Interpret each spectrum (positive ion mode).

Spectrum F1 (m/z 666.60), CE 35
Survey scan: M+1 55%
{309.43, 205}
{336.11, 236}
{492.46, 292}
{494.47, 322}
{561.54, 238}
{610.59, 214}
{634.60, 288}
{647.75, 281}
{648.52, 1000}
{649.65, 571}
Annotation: Tentative composition C41H80NO5+. This spectrum alone may not be enough to confirm it. RT = 5856 s

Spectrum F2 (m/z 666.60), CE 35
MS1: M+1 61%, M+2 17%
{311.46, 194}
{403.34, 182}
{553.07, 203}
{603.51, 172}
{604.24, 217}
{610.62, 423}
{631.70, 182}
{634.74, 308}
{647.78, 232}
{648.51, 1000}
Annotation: Tentative composition C41H80NO5+. This spectrum alone may not be enough to confirm it. RT = 5884 s

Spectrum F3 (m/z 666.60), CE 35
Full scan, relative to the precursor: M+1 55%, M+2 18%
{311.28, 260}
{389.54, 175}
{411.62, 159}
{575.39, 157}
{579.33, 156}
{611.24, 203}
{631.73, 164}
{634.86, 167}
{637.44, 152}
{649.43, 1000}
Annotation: Tentative composition C41H80NO5+. This spectrum alone may not be enough to confirm it. RT = 5892 s

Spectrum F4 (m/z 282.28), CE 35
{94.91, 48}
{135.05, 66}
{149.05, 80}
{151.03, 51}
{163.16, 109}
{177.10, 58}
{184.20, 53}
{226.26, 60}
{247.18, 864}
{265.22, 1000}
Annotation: Tentative composition C18H36NO+. This spectrum alone may not be enough to confirm it. RT = 5897 s

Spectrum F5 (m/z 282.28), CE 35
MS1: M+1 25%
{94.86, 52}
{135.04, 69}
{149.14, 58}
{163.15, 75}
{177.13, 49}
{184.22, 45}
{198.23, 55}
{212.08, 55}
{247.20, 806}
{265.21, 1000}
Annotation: Tentative composition C18H36NO+. This spectrum alone may not be enough to confirm it. RT = 5901 s

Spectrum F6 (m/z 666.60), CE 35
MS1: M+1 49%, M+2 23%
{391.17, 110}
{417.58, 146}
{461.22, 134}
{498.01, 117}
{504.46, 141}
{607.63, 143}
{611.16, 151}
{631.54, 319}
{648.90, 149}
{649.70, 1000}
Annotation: Tentative composition C41H80NO5+. This spectrum alone may not be enough to confirm it. RT = 5913 s

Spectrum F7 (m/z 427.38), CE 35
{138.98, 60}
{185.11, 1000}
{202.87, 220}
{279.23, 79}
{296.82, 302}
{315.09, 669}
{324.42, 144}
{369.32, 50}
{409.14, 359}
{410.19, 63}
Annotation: Tentative composition C26H51O4+. This spectrum alone may not be enough to confirm it. RT = 5919 s

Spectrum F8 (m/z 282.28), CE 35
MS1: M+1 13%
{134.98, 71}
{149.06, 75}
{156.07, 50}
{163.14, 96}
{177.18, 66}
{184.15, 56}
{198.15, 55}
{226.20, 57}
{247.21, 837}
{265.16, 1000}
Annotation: Tentative composition C18H36NO+. This spectrum alone may not be enough to confirm it. RT = 5926 s

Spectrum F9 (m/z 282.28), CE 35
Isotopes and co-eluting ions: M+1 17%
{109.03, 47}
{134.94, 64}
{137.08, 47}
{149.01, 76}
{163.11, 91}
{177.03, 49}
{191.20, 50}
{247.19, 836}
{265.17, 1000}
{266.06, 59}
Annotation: Tentative composition C18H36NO+. This spectrum alone may not be enough to confirm it. RT = 5933 s

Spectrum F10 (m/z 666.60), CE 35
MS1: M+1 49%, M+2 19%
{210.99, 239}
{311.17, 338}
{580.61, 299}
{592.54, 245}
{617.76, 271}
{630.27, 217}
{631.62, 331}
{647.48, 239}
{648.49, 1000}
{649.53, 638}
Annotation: Tentative composition C41H80NO5+. This spectrum alone may not be enough to confirm it. RT = 5936 s

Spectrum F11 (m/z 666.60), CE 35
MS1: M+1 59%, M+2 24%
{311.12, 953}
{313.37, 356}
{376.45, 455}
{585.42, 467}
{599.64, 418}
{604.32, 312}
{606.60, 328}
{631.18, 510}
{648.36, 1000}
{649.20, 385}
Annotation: Tentative composition C41H80NO5+. This spectrum alone may not be enough to confirm it. RT = 5939 s

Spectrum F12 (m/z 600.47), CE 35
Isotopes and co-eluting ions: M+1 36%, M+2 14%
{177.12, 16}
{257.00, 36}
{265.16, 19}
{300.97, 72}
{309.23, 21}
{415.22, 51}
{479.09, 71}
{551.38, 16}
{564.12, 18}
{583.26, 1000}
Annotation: Tentative composition C30H66NO10+. This spectrum alone may not be enough to confirm it. RT = 5942 s

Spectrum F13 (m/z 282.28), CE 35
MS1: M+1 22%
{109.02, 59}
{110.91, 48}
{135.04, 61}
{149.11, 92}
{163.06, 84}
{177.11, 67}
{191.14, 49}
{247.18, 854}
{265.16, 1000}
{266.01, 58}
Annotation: Tentative composition C18H36NO+. This spectrum alone may not be enough to confirm it. RT = 5953 s

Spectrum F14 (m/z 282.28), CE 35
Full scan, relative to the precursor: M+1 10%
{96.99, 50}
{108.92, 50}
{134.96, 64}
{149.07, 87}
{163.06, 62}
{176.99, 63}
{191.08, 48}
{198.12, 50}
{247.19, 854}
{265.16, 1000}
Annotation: Tentative composition C18H36NO+. This spectrum alone may not be enough to confirm it. RT = 5957 s

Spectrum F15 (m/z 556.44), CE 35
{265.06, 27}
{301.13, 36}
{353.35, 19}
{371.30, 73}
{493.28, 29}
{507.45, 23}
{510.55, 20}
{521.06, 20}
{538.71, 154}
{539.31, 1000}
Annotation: Tentative composition C28H62NO9+. This spectrum alone may not be enough to confirm it. RT = 5957 s

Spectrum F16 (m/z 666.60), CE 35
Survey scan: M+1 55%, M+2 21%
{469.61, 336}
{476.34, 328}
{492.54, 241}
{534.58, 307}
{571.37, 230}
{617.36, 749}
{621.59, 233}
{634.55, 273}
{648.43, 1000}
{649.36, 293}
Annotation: Tentative composition C41H80NO5+. This spectrum alone may not be enough to confirm it. RT = 5963 s

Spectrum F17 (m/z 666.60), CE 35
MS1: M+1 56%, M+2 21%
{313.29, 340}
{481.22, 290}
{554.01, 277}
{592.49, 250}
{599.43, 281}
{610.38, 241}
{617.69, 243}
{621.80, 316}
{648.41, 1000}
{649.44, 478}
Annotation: Tentative composition C41H80NO5+. This spectrum alone may not be enough to confirm it. RT = 5969 s

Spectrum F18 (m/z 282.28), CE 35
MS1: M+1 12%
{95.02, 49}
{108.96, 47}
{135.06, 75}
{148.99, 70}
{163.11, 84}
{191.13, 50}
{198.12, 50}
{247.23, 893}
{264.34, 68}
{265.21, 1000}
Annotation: Tentative composition C18H36NO+. This spectrum alone may not be enough to confirm it. RT = 5981 s

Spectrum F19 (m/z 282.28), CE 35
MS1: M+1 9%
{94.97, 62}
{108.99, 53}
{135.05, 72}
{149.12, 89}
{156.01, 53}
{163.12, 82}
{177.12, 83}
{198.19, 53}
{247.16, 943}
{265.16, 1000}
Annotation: Tentative composition C18H36NO+. This spectrum alone may not be enough to confirm it. RT = 5984 s

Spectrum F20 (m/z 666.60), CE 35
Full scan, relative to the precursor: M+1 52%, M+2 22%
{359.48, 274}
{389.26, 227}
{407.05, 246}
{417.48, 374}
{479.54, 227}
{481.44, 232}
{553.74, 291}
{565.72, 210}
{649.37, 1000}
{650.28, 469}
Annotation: Tentative composition C41H80NO5+. This spectrum alone may not be enough to confirm it. RT = 5994 s

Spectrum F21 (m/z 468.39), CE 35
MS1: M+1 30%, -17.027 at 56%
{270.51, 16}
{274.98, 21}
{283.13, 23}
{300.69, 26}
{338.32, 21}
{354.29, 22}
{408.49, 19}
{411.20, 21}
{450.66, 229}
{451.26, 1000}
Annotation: Tentative composition C24H54NO7+. This spectrum alone may not be enough to confirm it. RT = 6006 s

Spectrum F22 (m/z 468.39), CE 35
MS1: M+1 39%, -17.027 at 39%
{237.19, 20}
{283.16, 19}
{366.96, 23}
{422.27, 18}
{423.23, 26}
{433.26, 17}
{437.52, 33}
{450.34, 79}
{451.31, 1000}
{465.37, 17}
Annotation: Tentative composition C24H54NO7+. This spectrum alone may not be enough to confirm it. RT = 6007 s

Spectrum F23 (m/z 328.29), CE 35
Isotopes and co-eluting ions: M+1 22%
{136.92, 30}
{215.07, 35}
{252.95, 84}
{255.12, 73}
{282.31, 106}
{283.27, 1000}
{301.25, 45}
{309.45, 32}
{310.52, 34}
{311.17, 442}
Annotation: Tentative composition C19H38NO3+. This spectrum alone may not be enough to confirm it. RT = 6008 s

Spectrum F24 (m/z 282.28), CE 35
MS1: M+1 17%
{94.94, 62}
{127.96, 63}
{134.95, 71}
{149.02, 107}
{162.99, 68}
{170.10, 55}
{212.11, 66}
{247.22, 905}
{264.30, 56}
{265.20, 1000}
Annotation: Tentative composition C18H36NO+. This spectrum alone may not be enough to confirm it. RT = 6013 s

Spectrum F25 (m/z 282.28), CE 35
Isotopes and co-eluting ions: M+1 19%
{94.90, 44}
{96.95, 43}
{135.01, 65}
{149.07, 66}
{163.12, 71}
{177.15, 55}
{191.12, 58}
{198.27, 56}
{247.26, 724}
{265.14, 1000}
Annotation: Tentative composition C18H36NO+. This spectrum alone may not be enough to confirm it. RT = 6017 s

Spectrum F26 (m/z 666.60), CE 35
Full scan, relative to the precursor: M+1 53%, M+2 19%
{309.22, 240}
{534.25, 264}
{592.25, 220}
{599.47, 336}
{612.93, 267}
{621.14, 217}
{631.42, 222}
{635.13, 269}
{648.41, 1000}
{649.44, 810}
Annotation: Tentative composition C41H80NO5+. This spectrum alone may not be enough to confirm it. RT = 6020 s

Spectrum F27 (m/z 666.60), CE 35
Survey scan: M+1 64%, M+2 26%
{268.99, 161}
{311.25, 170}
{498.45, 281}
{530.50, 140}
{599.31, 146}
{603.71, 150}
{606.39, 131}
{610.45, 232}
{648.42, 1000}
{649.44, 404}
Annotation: Tentative composition C41H80NO5+. This spectrum alone may not be enough to confirm it. RT = 6026 s

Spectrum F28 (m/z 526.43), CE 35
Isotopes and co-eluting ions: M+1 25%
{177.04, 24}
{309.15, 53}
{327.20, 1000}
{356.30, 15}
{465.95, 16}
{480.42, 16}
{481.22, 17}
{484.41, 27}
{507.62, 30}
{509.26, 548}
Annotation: Tentative composition C27H60NO8+. This spectrum alone may not be enough to confirm it. RT = 6060 s

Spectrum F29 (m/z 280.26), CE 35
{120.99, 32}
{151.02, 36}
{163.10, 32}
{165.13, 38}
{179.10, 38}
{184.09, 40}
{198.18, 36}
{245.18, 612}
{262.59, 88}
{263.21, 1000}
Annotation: Tentative composition C18H34NO+. This spectrum alone may not be enough to confirm it. RT = 6064 s

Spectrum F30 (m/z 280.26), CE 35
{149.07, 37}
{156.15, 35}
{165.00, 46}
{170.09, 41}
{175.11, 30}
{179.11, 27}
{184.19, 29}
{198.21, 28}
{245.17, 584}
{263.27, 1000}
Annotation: Tentative composition C18H34NO+. This spectrum alone may not be enough to confirm it. RT = 6066 s

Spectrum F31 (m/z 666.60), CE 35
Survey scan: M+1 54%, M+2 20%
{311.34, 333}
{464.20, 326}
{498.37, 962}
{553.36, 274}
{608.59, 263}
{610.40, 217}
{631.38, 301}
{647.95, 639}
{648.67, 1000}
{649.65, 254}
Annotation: Tentative composition C41H80NO5+. This spectrum alone may not be enough to confirm it. RT = 6075 s

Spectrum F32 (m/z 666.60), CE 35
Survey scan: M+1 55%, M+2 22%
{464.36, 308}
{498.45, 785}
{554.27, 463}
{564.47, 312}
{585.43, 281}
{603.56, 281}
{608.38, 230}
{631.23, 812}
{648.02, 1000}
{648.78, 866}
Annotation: Tentative composition C41H80NO5+. This spectrum alone may not be enough to confirm it. RT = 6077 s

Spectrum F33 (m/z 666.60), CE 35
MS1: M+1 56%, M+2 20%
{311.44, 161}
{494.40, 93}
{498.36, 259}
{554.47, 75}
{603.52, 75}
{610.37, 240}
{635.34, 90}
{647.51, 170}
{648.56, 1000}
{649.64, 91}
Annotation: Tentative composition C41H80NO5+. This spectrum alone may not be enough to confirm it. RT = 6080 s

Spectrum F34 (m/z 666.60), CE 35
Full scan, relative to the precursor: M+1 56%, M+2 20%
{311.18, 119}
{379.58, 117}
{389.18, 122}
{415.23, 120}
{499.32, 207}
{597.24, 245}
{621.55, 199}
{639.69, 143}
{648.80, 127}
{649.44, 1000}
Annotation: Tentative composition C41H80NO5+. This spectrum alone may not be enough to confirm it. RT = 6080 s

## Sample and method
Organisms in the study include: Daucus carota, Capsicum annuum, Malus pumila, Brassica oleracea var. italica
Acquired on: LTQ-FT (Thermo Fisher Scientific)
This injection: tissue: flesh of fruit; organism: Vitis sp.; isolate: KDRI2022_SE62_KP007
Title: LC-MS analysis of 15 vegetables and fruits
